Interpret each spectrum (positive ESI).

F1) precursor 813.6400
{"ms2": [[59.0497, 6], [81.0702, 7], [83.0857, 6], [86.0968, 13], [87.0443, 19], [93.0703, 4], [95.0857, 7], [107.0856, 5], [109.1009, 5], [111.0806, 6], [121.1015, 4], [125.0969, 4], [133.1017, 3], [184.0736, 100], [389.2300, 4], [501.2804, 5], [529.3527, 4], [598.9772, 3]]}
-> By mass alone: 111.0806 C7H11O+, 95.0857 C7H11+, 87.0443 C4H7O2+, 86.0968 C5H12N+, 83.0857 C6H11+, 81.0702 C6H9+, 59.0497 C3H7O+. It comes off at 457 s.

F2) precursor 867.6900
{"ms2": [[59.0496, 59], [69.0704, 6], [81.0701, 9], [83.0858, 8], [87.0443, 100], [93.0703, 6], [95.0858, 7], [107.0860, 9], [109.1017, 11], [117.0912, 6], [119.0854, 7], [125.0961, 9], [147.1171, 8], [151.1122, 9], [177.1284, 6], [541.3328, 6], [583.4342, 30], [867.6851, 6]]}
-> By mass alone: 151.1122 C10H15O+, 147.1171 C11H15+, 119.0854 C9H11+, 117.0912 C6H13O2+, 109.1017 C8H13+, 107.0860 C8H11+, 95.0858 C7H11+, 93.0703 C7H9+, 87.0443 C4H7O2+, 83.0858 C6H11+, 81.0701 C6H9+, 69.0704 C5H9+, 59.0496 C3H7O+. It comes off at 458 s.

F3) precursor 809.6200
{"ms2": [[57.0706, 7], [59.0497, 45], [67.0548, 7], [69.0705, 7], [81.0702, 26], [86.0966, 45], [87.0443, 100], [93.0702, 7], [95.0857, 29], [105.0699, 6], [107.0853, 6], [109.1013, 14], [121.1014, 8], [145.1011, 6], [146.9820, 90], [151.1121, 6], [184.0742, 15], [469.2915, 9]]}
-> By mass alone: 151.1121 C10H15O+, 145.1011 C11H13+, 109.1013 C8H13+, 107.0853 C8H11+, 105.0699 C8H9+, 95.0857 C7H11+, 93.0702 C7H9+, 87.0443 C4H7O2+, 86.0966 C5H12N+, 81.0702 C6H9+, 69.0705 C5H9+, 67.0548 C5H7+, 59.0497 C3H7O+, 57.0706 C4H9+. It comes off at 456 s.

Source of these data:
Organism or sample type: Homo sapiens
Mass spectrometer: Q Exactive
Method: C18 positive ESI, Q Exactive
Material: arm skin
Extract: ethanol-water (9:1)
Clinical group: healthy
Title: Amerindians UrbanizationGradient
Accession: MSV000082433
